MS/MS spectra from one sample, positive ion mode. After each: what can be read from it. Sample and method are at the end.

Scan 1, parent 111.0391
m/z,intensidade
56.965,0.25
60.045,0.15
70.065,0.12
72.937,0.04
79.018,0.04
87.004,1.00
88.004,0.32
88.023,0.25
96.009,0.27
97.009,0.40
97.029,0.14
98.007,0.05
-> Not annotated. Elutes at 5.5 min.

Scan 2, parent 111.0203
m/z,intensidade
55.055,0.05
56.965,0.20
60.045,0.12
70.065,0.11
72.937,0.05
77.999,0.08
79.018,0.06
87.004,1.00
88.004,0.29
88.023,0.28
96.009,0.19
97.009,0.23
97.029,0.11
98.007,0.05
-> No confident match or formula. Elutes at 5.3 min.

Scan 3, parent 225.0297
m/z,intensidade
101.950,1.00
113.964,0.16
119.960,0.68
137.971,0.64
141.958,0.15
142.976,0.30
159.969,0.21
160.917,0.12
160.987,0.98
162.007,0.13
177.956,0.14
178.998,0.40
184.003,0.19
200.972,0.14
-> Reads as inorganic or metal-containing ion. Elutes at 5.4 min.

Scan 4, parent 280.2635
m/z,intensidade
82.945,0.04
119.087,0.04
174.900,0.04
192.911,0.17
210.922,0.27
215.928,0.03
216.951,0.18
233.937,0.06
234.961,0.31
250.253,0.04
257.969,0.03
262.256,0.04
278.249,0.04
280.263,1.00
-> Tentative composition C18H34NO+. Elutes at 5.4 min.

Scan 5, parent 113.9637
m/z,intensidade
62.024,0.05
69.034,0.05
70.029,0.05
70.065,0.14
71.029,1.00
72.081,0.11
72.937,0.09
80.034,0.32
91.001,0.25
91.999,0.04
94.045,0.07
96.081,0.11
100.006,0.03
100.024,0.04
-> No confident match or formula. Elutes at 5.4 min.

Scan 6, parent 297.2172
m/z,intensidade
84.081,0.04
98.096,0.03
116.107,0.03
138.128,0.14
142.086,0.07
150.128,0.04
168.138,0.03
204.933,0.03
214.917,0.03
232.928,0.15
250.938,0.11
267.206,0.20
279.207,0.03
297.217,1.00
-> Tentative composition C16H29N2O3+. Elutes at 5.5 min.
Annotated peaks: 84.081 C5H10N+; 98.096 C6H12N+ (C10H17NO3 lost); 116.107 C6H14NO+ (C10H15NO2 lost); 138.128 C9H16N+ (C7H13NO3 lost); 142.086 C7H12NO2+ (C9H17NO lost); 150.128 C10H16N+ (C6H13NO3 lost); 168.138 C10H18NO+ (C6H11NO2 lost); 267.206 C15H27N2O2+ (CH2O lost); 279.207 C16H27N2O2+ (H2O lost); 297.217 precursor

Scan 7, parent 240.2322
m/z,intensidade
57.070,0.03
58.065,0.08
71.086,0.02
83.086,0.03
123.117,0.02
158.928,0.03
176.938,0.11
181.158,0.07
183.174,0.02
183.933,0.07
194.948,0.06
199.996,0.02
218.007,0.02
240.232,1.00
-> Composition C15H30NO+; not identified further. Elutes at 5.3 min.

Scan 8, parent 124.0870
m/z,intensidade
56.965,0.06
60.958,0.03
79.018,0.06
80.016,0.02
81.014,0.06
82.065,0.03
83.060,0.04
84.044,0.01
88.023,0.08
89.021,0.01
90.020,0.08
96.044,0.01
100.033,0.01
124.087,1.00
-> Tentative composition C6H10N3+. Elutes at 5.5 min.

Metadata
MS platform: Q Exactive
Method: LC-MS/MS, Q Exactive, DDA
Run type: blank
Dataset: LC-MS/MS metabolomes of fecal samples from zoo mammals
